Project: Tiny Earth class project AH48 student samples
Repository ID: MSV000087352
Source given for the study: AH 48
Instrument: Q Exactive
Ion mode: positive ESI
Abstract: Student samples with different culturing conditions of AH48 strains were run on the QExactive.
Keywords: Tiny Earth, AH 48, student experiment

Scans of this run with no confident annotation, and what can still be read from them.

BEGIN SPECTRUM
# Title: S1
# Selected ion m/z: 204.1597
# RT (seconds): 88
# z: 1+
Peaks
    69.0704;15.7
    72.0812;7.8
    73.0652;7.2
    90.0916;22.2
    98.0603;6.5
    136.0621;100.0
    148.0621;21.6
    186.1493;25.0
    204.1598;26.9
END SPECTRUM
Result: C10H22NO3+; most likely C10H21NO3 as [M+H]+. No structure assigned.

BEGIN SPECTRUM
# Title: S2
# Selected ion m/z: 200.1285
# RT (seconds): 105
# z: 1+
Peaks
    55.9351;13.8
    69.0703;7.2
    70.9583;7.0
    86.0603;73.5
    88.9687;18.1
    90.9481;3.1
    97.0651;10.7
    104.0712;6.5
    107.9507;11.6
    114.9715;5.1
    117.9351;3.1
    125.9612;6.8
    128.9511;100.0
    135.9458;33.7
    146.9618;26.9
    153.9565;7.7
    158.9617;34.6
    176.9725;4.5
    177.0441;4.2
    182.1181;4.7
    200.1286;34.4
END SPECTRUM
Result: C10H18NO3+; most likely C10H17NO3 as [M+H]+. No structure assigned. Much of the strong signal is not assigned to this ion.

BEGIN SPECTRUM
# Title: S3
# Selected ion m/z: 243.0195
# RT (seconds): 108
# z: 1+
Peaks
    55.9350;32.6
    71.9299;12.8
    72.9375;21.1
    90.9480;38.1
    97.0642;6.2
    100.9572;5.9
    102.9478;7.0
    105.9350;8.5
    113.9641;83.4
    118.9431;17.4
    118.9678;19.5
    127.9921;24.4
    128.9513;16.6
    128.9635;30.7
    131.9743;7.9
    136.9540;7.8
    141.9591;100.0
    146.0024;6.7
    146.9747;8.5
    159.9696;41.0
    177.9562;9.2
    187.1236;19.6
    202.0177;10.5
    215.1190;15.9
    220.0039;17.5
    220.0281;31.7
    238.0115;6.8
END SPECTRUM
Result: Likely inorganic or metal-containing ion. (p = 0.65)

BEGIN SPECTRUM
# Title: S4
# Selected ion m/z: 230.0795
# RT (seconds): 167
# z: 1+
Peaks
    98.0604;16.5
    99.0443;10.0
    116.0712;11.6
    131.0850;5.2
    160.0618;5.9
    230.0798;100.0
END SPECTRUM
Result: Likely N-acetylphenylalanine, CC(=O)NC(Cc1ccccc1)C(=O)O (C11H13NO3, [M+Na]+). Class: Carboxylic acids and derivatives. This ion alone may not settle the call. (p = 0.85).
Peak formulas, by exact mass: 230.0798 C11H13NNaO3+ (precursor); 131.0850 C10H11+ (CH2NNaO3 lost); 116.0712 C5H10NO2+; 99.0443 C5H7O2+; 98.0604 C5H8NO+

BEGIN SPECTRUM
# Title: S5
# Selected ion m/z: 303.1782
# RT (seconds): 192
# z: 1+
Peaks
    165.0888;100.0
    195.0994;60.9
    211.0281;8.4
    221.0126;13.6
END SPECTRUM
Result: No formula scored well. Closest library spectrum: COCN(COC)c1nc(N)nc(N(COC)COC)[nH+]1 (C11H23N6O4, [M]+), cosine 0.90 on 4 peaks; too weak to name it.

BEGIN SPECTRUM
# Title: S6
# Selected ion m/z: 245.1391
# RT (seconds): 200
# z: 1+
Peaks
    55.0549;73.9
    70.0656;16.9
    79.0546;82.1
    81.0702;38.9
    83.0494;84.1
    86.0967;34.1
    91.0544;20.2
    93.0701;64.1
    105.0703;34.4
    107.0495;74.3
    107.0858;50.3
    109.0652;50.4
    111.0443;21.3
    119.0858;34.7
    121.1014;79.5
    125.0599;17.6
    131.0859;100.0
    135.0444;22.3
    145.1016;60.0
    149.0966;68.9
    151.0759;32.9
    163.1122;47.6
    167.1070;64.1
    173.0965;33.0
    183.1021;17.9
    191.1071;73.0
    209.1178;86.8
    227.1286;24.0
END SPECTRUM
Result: Neutral losses: H2O to 227.1286, 2 H2O to 209.1178, 3 H2O to 191.1071. By mass alone: 125.0599 C7H9O2+, 121.1014 C9H13+, 111.0443 C6H7O2+, 109.0652 C7H9O+, 107.0858 C8H11+, 93.0701 C7H9+, 86.0967 C5H12N+, 83.0494 C5H7O+, 81.0702 C6H9+, 79.0546 C6H7+, 70.0656 C4H8N+, 55.0549 C4H7+. Possible markers: 86.0967 (leucine or isoleucine immonium), 70.0656 (proline immonium). No formula scored well. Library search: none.

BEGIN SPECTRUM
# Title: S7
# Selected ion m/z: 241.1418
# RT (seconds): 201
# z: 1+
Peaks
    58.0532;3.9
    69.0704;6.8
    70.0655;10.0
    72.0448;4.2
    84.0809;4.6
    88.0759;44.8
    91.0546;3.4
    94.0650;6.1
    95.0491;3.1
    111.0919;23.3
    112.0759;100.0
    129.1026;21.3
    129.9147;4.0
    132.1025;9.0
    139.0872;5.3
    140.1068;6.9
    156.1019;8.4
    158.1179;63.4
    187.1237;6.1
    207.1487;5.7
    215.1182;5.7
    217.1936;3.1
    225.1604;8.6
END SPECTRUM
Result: By mass alone: 132.1025 C6H14NO2+, 111.0919 C6H11N2+, 94.0650 C6H8N+, 88.0759 C4H10NO+, 70.0655 C4H8N+, 69.0704 C5H9+. No formula scored well. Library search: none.

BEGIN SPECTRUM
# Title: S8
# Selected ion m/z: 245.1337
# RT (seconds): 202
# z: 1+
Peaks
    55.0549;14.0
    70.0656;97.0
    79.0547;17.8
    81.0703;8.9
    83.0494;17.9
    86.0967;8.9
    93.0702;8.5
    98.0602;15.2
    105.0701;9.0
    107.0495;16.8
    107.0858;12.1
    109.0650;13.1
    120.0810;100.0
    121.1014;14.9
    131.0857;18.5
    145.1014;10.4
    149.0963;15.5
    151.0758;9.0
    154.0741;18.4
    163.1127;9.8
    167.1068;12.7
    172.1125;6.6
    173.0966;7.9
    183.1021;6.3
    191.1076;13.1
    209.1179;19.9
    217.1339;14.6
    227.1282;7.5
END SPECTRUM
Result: By mass alone: 121.1014 C9H13+, 109.0650 C7H9O+, 107.0858 C8H11+, 98.0602 C5H8NO+, 93.0702 C7H9+, 86.0967 C5H12N+, 83.0494 C5H7O+, 81.0703 C6H9+, 79.0547 C6H7+, 70.0656 C4H8N+, 55.0549 C4H7+. Possible markers: 70.0656 (proline immonium). No formula scored well. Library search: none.

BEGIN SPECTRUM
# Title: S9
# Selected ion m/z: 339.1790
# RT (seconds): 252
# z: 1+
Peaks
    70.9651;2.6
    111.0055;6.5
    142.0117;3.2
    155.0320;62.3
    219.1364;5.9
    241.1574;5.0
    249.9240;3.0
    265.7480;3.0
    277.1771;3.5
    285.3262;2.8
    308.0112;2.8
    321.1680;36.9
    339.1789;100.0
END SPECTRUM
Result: Neutral losses: H2O to 321.1680. Formula candidates: C16H28NaO6+, score 0.78. If right, neutral C16H28O6, [M+Na]+. Under C16H28NaO6+: fragments: 321.1680 C16H26NaO5+, 277.1771 C15H26NaO3+, 219.1364 C12H20NaO2+, 155.0320 C5H8NaO4+, 111.0055 C3H4NaO3+. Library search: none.

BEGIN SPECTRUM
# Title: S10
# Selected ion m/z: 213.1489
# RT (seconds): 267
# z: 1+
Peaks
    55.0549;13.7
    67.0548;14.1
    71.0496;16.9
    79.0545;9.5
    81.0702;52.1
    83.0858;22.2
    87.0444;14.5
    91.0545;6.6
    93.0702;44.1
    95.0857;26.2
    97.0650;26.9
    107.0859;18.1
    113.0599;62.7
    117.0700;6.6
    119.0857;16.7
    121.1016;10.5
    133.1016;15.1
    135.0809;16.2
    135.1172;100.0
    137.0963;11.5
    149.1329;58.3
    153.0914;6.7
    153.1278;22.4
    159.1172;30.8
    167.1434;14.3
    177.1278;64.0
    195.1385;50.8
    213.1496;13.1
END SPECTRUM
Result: Best ion formula, uncertain: C12H21O3+. The call may need more than this one scan. (p = 0.71).
Peak formulas, by exact mass: 213.1496 C12H21O3+ (precursor); 195.1385 C12H19O2+ (H2O lost); 177.1278 C12H17O+ (2 H2O lost); 167.1434 C11H19O+ (CH2O2 lost); 159.1172 C12H15+ (3 H2O lost); 153.1278 C10H17O+ (C2H4O2 lost); 153.0914 C9H13O2+ (C3H8O lost); 149.1329 C11H17+ (CH2O2 + H2O lost); 137.0963 C9H13O+ (C3H8O2 lost); 135.1172 C10H15+ (C2H6O3 lost); 135.0809 C9H11O+ (C3H10O2 lost); 133.1016 C10H13+ (C2H8O3 lost); 121.1016 C9H13+ (C3H8O3 lost); 119.0857 C9H11+ (C3H10O3 lost); 117.0700 C9H9+ (C3H12O3 lost); 113.0599 C6H9O2+; 107.0859 C8H11+; 97.0650 C6H9O+; 95.0857 C7H11+; 93.0702 C7H9+; 91.0545 C7H7+; 87.0444 C4H7O2+; 83.0858 C6H11+; 81.0702 C6H9+; 79.0545 C6H7+; 71.0496 C4H7O+; 67.0548 C5H7+; 55.0549 C4H7+

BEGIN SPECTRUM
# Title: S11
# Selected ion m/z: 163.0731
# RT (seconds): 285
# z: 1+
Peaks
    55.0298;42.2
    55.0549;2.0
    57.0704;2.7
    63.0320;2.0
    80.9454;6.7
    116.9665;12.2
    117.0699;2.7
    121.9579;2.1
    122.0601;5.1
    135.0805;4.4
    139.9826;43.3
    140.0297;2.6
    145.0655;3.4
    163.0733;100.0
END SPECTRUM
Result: Best ion formula, uncertain: C6H7N6+. Possibly formed in the source.

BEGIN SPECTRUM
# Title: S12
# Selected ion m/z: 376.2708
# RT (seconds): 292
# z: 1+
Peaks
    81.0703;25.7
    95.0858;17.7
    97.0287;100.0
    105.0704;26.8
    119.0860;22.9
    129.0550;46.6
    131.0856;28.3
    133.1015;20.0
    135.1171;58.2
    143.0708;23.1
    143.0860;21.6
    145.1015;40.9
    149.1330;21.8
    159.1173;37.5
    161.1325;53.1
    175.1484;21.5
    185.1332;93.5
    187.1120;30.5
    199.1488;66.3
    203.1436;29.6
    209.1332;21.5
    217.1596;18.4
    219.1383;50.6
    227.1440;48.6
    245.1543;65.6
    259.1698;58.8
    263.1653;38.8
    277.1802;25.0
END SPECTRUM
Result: Formula candidates: C19H38NO6+, score 0.72. Under C19H38NO6+: fragments: 277.1802 C17H25O3+, 263.1653 C16H23O3+, 259.1698 C17H23O2+, 245.1543 C16H21O2+, 203.1436 C14H19O+, 199.1488 C15H19+, 187.1120 C13H15O+, 185.1332 C14H17+, 175.1484 C13H19+, 161.1325 C12H17+, 159.1173 C12H15+, 149.1330 C11H17+, 145.1015 C11H13+, 143.0860 C11H11+, 143.0708 C7H11O3+, 135.1171 C10H15+, 133.1015 C10H13+, 131.0856 C10H11+, 129.0550 C6H9O3+, 119.0860 C9H11+, 105.0704 C8H9+, 97.0287 C5H5O2+, 95.0858 C7H11+, 81.0703 C6H9+. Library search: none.

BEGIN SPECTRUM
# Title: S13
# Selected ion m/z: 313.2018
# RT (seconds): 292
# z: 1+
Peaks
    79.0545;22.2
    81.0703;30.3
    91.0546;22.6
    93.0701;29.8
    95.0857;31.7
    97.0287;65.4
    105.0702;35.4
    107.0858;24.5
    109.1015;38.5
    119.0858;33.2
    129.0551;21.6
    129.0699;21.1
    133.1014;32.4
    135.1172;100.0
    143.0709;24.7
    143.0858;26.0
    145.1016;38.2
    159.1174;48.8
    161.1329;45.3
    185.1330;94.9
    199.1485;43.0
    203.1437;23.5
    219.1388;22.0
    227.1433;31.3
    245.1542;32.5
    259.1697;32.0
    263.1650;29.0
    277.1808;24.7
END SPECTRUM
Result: C17H29O5+; most likely C17H28O5 as [M+H]+. No structure assigned. (p = 0.82).
Peak formulas, by exact mass: 277.1808 C17H25O3+ (2 H2O lost); 263.1650 C16H23O3+ (CH6O2 lost); 259.1697 C17H23O2+ (3 H2O lost); 245.1542 C16H21O2+ (CH8O3 lost); 227.1433 C16H19O+ (CH10O4 lost); 219.1388 C14H19O2+ (C3H10O3 lost); 203.1437 C14H19O+; 199.1485 C15H19+; 185.1330 C14H17+; 161.1329 C12H17+; 159.1174 C12H15+; 145.1016 C11H13+; 143.0858 C11H11+; 143.0709 C7H11O3+; 135.1172 C10H15+; 133.1014 C10H13+; 129.0699 C10H9+; 129.0551 C6H9O3+; 119.0858 C9H11+; 109.1015 C8H13+; 107.0858 C8H11+; 105.0702 C8H9+; 97.0287 C5H5O2+; 95.0857 C7H11+; 93.0701 C7H9+; 91.0546 C7H7+; 81.0703 C6H9+; 79.0545 C6H7+

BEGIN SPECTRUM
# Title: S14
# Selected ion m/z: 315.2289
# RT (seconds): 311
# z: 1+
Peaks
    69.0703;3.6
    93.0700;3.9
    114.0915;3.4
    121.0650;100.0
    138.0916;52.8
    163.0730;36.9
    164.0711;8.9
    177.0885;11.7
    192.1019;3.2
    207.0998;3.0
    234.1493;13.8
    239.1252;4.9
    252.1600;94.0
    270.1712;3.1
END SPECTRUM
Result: By mass alone: 138.0916 C8H12NO+, 121.0650 C8H9O+. Formula candidates: C16H31N2O4+, score 0.27. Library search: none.

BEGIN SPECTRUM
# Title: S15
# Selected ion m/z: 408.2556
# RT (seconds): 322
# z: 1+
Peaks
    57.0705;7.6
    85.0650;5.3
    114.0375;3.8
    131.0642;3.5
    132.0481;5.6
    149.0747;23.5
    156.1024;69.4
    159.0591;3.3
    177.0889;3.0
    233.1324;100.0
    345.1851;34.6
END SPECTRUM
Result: By mass alone: 156.1024 C8H14NO2+, 85.0650 C5H9O+, 57.0705 C4H9+. Formula candidates: C26H34NO3+, score 0.21. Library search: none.

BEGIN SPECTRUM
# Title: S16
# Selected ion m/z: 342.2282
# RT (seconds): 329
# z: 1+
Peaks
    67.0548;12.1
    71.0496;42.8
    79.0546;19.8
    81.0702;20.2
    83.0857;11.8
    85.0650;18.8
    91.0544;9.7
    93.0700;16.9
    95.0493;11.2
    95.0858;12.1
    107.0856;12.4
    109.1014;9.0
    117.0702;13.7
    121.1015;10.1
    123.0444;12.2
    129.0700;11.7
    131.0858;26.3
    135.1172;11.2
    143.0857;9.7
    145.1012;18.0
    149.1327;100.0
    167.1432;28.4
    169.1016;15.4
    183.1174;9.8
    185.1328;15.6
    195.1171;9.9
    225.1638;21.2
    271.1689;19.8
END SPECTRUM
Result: Best ion formula, uncertain: C18H32NO5+. (p = 0.88).
Peak formulas, by exact mass: 271.1689 C18H23O2+ (H9NO3 lost); 225.1638 C17H21+; 195.1171 C15H15+; 185.1328 C14H17+; 183.1174 C14H15+; 169.1016 C13H13+; 167.1432 C11H19O+; 149.1327 C11H17+; 145.1012 C11H13+; 143.0857 C11H11+; 135.1172 C10H15+; 131.0858 C10H11+; 129.0700 C10H9+; 123.0444 C7H7O2+; 121.1015 C9H13+; 117.0702 C9H9+; 109.1014 C8H13+; 107.0856 C8H11+; 95.0858 C7H11+; 95.0493 C6H7O+; 93.0700 C7H9+; 91.0544 C7H7+; 85.0650 C5H9O+; 83.0857 C6H11+; 81.0702 C6H9+; 79.0546 C6H7+; 71.0496 C4H7O+; 67.0548 C5H7+

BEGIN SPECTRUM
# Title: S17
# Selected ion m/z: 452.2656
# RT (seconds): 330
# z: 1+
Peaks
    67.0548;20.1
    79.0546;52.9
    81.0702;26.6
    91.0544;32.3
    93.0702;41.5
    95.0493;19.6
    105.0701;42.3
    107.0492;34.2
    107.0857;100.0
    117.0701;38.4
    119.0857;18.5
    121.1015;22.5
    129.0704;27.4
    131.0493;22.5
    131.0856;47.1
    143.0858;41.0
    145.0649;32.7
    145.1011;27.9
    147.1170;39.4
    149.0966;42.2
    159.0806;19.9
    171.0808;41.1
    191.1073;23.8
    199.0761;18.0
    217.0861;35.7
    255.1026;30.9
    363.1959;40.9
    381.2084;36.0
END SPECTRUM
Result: Best ion formula, uncertain: C24H38NO7+. (p = 0.87).
Peak formulas, by exact mass: 381.2084 C24H29O4+ (H9NO3 lost); 363.1959 C24H27O3+ (H11NO4 lost); 217.0861 C13H13O3+; 199.0761 C13H11O2+; 191.1073 C12H15O2+; 171.0808 C12H11O+; 159.0806 C11H11O+; 149.0966 C10H13O+; 147.1170 C11H15+; 145.1011 C11H13+; 145.0649 C10H9O+; 143.0858 C11H11+; 131.0856 C10H11+; 131.0493 C9H7O+; 129.0704 C10H9+; 121.1015 C9H13+; 119.0857 C9H11+; 117.0701 C9H9+; 107.0857 C8H11+; 107.0492 C7H7O+; 105.0701 C8H9+; 95.0493 C6H7O+; 93.0702 C7H9+; 91.0544 C7H7+; 81.0702 C6H9+; 79.0546 C6H7+; 67.0548 C5H7+

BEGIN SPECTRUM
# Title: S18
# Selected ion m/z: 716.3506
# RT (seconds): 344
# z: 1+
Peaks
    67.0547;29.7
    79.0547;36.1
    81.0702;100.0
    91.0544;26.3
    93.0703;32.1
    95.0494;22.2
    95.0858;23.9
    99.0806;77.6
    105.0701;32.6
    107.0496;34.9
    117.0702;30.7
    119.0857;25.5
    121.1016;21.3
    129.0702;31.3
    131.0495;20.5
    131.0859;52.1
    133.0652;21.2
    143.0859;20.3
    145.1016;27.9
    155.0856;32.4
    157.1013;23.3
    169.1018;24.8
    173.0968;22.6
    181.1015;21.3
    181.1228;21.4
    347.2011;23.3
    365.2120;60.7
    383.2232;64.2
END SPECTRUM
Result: Best ion formula, uncertain: C34H54NO15+. (p = 0.53).
Peak formulas, by exact mass: 383.2232 C24H31O4+; 365.2120 C24H29O3+; 347.2011 C24H27O2+; 181.1228 C11H17O2+; 181.1015 C14H13+; 173.0968 C12H13O+; 169.1018 C13H13+; 157.1013 C12H13+; 155.0856 C12H11+; 145.1016 C11H13+; 143.0859 C11H11+; 133.0652 C9H9O+; 131.0859 C10H11+; 131.0495 C9H7O+; 129.0702 C10H9+; 121.1016 C9H13+; 119.0857 C9H11+; 117.0702 C9H9+; 107.0496 C7H7O+; 105.0701 C8H9+; 99.0806 C6H11O+; 95.0858 C7H11+; 95.0494 C6H7O+; 93.0703 C7H9+; 91.0544 C7H7+; 81.0702 C6H9+; 79.0547 C6H7+; 67.0547 C5H7+

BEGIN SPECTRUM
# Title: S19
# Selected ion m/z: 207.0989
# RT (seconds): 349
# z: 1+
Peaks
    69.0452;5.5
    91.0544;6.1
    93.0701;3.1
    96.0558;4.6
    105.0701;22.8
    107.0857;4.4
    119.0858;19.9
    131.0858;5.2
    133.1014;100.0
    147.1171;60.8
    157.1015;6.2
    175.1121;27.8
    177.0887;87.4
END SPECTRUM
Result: Neutral losses: CH2O to 177.0887. By mass alone: 69.0452 C3H5N2+. No formula scored well. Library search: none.
